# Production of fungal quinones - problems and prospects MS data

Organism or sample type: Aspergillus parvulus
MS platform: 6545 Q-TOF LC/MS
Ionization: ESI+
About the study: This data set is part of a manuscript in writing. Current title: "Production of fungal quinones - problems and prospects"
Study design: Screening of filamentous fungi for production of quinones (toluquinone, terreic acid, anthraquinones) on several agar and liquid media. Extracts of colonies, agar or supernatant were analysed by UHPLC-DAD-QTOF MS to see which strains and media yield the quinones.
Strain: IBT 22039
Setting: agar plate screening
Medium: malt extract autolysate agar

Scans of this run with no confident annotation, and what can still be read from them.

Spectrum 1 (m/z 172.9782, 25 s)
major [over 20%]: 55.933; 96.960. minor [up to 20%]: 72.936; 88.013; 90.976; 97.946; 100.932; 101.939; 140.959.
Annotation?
Reads as inorganic or metal-containing ion. Confidence 0.80.

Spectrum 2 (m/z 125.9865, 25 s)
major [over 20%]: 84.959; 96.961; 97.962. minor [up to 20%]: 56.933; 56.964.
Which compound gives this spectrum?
Reads as inorganic or metal-containing ion. Confidence 0.65.

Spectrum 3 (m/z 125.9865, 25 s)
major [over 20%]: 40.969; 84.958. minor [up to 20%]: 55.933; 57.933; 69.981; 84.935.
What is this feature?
Reads as inorganic or metal-containing ion. A better scan would help confirm this. Confidence 0.78.

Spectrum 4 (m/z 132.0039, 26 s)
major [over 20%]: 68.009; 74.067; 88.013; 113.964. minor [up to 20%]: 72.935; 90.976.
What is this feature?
Reads as inorganic or metal-containing ion. A better scan would help confirm this. Confidence 0.77.

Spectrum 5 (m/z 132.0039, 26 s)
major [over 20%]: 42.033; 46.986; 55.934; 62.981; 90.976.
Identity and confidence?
Reads as inorganic or metal-containing ion. Confidence 0.80.

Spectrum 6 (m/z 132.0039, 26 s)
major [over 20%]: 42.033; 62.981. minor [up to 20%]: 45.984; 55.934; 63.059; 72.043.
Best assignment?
Reads as inorganic or metal-containing ion. Confidence 0.80.

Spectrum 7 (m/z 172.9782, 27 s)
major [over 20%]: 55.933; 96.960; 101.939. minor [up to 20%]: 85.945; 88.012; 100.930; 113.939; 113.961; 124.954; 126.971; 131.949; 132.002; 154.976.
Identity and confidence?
Reads as inorganic or metal-containing ion. Confidence 0.80.

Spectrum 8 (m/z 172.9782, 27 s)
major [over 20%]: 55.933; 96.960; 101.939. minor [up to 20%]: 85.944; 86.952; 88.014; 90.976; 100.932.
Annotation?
Reads as inorganic or metal-containing ion. Confidence 0.80.
